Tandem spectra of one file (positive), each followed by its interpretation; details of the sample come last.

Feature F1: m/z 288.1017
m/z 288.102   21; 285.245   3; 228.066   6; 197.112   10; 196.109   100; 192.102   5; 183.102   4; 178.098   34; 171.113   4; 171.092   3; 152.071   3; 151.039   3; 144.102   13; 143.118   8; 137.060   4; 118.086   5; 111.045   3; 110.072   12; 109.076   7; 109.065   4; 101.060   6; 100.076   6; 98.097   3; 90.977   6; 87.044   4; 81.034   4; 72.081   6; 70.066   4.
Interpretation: Low-mass fragments fit 144.102 C7H14NO2+, 143.118 C7H15N2O+, 110.072 C5H8N3+, 109.076 C6H9N2+, 101.060 C5H9O2+, 100.076 C5H10NO+, 72.081 C4H10N+. Ranked ion formulas (unconfirmed): C11H18N3O4S+ 0.49. RT 1.0 min.

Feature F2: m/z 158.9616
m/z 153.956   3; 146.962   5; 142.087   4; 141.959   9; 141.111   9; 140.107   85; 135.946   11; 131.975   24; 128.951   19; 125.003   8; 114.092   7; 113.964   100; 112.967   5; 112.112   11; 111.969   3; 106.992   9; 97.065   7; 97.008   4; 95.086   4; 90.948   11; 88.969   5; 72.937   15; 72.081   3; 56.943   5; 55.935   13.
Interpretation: Reads as inorganic or metal-containing ion. RT 1.1 min.

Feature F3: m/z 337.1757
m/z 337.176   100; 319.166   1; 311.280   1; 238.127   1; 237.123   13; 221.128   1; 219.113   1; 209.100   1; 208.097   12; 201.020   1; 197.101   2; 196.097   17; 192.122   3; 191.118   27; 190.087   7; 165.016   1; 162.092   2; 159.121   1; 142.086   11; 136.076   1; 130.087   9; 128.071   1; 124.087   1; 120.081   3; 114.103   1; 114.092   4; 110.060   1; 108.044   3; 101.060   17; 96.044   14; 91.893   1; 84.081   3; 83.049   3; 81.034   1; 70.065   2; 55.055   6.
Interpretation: Ion formula probably C17H25N2O5+. Another ion of the same compound would help confirm this. RT 1.1 min.
Fragment ions: 337.176 = precursor | 237.123 = C12H17N2O3+ (C5H8O2 lost) | 221.128 = C12H17N2O2+ (C5H8O3 lost) | 219.113 = C12H15N2O2+ (C5H10O3 lost) | 208.097 = C11H14NO3+ (C6H11NO2 lost) | 196.097 = C10H14NO3+ (C7H11NO2 lost) | 191.118 = C11H15N2O+ (C6H10O4 lost) | 190.087 = C11H12NO2+ (C6H13NO3 lost) | 162.092 = C10H12NO+ (C7H13NO4 lost) | 142.086 = C7H12NO2+ (C10H13NO3 lost) | 136.076 = C8H10NO+ | 130.087 = C6H12NO2+ | 120.081 = C8H10N+ | 114.092 = C6H12NO+ | 110.060 = C6H8NO+ | 108.044 = C6H6NO+ | 101.060 = C5H9O2+ | 96.044 = C5H6NO+ | 84.081 = C5H10N+ | 83.049 = C5H7O+ | 81.034 = C5H5O+ | 70.065 = C4H8N+ | 55.055 = C4H7+

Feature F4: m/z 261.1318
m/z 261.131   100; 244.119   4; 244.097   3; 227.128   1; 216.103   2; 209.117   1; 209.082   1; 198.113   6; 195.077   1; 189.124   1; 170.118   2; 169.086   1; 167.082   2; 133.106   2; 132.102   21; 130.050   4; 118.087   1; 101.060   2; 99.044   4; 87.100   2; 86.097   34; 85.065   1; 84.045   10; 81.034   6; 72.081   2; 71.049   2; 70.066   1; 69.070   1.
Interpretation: Low-mass fragments fit 170.118 C9H16NO2+, 167.082 C8H11N2O2+, 132.102 C6H14NO2+, 99.044 C5H7O2+, 86.097 C5H12N+, 84.045 C4H6NO+, 81.034 C5H5O+. Possible markers: 86.097 (leucine or isoleucine immonium), 84.045 (glutamate or glutamine fragment). RT 1.0 min.

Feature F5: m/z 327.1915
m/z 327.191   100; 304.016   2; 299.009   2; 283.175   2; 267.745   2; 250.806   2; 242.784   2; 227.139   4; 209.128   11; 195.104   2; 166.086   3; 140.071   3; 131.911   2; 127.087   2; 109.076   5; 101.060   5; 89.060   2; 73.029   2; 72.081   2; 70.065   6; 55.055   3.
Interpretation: Ion formula probably C16H27N2O5+. RT 1.1 min.
Fragment ions: 327.191 = precursor | 227.139 = C11H19N2O3+ (C5H8O2 lost) | 209.128 = C11H17N2O2+ (C5H10O3 lost) | 195.104 = C14H13N+• | 166.086 = C9H12NO2+ (C7H15NO3 lost) | 140.071 = C7H10NO2+ (C9H17NO3 lost) | 127.087 = C6H11N2O+ | 109.076 = C6H9N2+ | 101.060 = C5H9O2+ | 89.060 = C4H9O2+ | 73.029 = C3H5O2+ | 72.081 = C4H10N+ | 70.065 = C4H8N+ | 55.055 = C4H7+

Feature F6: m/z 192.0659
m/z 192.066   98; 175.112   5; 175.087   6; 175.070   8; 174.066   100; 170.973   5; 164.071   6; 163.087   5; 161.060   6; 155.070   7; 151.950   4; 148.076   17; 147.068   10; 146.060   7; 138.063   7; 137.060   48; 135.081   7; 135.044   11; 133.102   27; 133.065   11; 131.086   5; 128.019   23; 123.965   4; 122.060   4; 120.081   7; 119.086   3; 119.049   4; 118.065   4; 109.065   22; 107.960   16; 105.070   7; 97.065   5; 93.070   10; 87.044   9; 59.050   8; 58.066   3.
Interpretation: C10H10NO3+; most likely C10H9NO3 as [M+H]+. No structure assigned. RT 1.1 min.

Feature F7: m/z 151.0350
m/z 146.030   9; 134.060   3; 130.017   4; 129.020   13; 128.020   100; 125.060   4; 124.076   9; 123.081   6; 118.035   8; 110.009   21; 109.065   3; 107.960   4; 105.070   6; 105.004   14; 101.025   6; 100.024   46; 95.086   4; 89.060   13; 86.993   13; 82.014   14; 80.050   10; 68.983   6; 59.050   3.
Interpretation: Probably not a sample metabolite as such: magnesium adduct ion, MgC5H7N2O2+. RT 1.0 min.

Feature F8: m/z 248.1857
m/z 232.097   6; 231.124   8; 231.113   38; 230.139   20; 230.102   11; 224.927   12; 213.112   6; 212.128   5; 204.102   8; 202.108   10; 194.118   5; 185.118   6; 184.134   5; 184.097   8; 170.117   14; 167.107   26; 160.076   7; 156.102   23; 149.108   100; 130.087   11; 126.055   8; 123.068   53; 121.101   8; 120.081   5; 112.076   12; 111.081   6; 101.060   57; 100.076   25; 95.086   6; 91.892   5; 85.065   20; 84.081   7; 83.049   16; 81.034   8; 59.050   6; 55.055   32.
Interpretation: The ion is C12H26NO4+. This scan alone may not settle the call. RT 1.1 min.
Fragment ions: 185.118 = C10H17O3+ (C2H9NO lost) | 184.134 = C10H18NO2+ (C2H8O2 lost) | 170.117 = C9H16NO2+ (C3H10O2 lost) | 167.107 = C10H15O2+ (C2H11NO2 lost) | 121.101 = C9H13+ (C3H13NO4 lost) | 111.081 = C7H11O+ (C5H15NO3 lost) | 101.060 = C5H9O2+ (C7H17NO2 lost) | 95.086 = C7H11+ (C5H15NO4 lost) | 85.065 = C5H9O+ (C7H17NO3 lost) | 83.049 = C5H7O+ (C7H19NO3 lost) | 81.034 = C5H5O+ (C7H21NO3 lost) | 59.050 = C3H7O+ (C9H19NO3 lost) | 55.055 = C4H7+ (C8H19NO4 lost)

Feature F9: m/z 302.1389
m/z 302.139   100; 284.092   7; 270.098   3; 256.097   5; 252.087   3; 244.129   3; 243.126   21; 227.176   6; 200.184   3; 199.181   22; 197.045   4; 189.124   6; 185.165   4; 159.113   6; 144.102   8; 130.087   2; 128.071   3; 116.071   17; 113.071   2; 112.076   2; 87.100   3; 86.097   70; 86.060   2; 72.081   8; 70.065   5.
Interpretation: C17H20NO4+; most likely C17H19NO4 as [M+H]+. No structure assigned. This scan alone may not settle the call. RT 1.0 min.
Fragment ions: 302.139 = precursor | 256.097 = C15H14NO3+ (C2H6O lost) | 243.126 = C15H17NO2+• | 144.102 = C7H14NO2+ (C10H6O2 lost) | 116.071 = C5H10NO2+ (C12H10O2 lost) | 86.097 = C5H12N+ | 72.081 = C4H10N+ | 70.065 = C4H8N+
Structure candidates for C17H19NO4 [M+H]+, most likely first: Fenoxycarb, CCOC(=O)NCCOc1ccc(Oc2ccccc2)cc1: 0.25 | something else: 0.75

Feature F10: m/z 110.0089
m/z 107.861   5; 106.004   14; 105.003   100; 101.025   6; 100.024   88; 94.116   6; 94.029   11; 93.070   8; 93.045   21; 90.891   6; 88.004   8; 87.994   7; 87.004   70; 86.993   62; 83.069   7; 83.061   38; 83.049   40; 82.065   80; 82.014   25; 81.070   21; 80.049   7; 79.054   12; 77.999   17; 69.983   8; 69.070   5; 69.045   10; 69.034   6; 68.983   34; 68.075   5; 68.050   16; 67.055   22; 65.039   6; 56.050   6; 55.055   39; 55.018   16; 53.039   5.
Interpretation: Probably not a sample metabolite as such: magnesium adduct ion, MgC3H4NO2+. RT 1.1 min.

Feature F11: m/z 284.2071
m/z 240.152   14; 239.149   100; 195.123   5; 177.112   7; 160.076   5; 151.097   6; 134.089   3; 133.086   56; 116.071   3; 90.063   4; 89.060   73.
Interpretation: Tentatively 3,6,9,12,15-Pentaoxaheptadecan-1-ol, CCOCCOCCOCCOCCOCCO (C12H26O6, [M+NH4]+). Class: Organooxygen compounds. RT 1.0 min.
Fragment ions: 239.149 = C10H23O6+ (C2H7N lost) | 195.123 = C8H19O5+ (C4H11NO lost) | 151.097 = C6H15O4+ (C6H15NO2 lost) | 133.086 = C6H13O3+ (C6H17NO3 lost) | 89.060 = C4H9O2+ (C8H21NO4 lost)
Structure candidates for C12H26O6 [M+NH4]+, most likely first: 3,6,9,12,15-Pentaoxaheptadecan-1-ol, CCOCCOCCOCCOCCOCCO: 0.54 | something else: 0.46

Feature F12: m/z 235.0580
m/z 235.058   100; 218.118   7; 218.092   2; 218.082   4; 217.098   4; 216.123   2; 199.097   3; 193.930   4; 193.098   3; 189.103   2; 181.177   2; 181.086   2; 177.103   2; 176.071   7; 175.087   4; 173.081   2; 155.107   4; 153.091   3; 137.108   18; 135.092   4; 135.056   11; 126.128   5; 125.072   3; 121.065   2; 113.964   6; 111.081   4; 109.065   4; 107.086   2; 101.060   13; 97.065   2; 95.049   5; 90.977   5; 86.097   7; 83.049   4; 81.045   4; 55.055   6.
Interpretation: Low-mass fragments fit 125.072 C6H9N2O+, 121.065 C8H9O+, 111.081 C7H11O+, 109.065 C7H9O+, 107.086 C8H11+, 101.060 C5H9O2+, 97.065 C6H9O+, 95.049 C6H7O+, 86.097 C5H12N+, 83.049 C5H7O+, 81.045 C4H5N2+, 55.055 C4H7+. Possible markers: 86.097 (leucine or isoleucine immonium). RT 1.0 min.

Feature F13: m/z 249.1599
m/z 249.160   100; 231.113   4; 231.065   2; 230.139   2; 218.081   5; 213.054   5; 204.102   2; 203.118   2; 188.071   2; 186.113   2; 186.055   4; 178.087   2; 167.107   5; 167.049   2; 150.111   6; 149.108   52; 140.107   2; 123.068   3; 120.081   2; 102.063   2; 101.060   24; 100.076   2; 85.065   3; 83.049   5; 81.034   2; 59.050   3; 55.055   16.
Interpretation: Ion formula probably C14H21N2O2+. RT 1.1 min.
Fragment ions: 249.160 = precursor | 204.102 = C12H14NO2+ (C2H7N lost) | 167.107 = C10H15O2+ (C4H6N2 lost) | 149.108 = C9H13N2+ (C5H8O2 lost) | 101.060 = C5H9O2+ (C9H12N2 lost) | 85.065 = C5H9O+ (C9H12N2O lost) | 83.049 = C5H7O+ (C9H14N2O lost) | 59.050 = C3H7O+ (C11H14N2O lost) | 55.055 = C4H7+ (C10H14N2O2 lost)

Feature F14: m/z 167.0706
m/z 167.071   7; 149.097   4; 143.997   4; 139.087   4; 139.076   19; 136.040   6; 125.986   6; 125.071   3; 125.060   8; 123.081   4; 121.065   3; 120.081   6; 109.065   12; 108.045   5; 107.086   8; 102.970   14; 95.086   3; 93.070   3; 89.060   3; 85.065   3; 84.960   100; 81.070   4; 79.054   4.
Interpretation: C9H11O3+; most likely C9H10O3 as [M+H]+. No structure assigned. Much of the strong signal is not assigned to this ion. RT 1.1 min.

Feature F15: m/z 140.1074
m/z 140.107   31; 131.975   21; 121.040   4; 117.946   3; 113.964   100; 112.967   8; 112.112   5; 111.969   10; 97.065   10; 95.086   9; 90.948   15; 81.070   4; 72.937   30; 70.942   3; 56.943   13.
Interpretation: The ion is C8H14NO+. Another ion of the same compound would help confirm this. Much of the strong signal is not assigned to this ion. RT 1.1 min.

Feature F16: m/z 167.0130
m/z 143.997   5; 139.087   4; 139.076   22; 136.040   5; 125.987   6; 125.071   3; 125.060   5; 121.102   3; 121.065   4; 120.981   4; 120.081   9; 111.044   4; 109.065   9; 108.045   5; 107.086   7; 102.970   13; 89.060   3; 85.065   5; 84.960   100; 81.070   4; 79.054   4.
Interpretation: Probably not a sample metabolite as such: calcium adduct ion, CaC5H7N2O2+. This scan alone may not settle the call. RT 1.0 min.

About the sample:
Species: Homo sapiens
Acquired on: Q Exactive
Study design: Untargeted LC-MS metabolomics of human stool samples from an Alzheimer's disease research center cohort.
This injection: material: stool
Dataset: U19 Stanford ADRC Samples
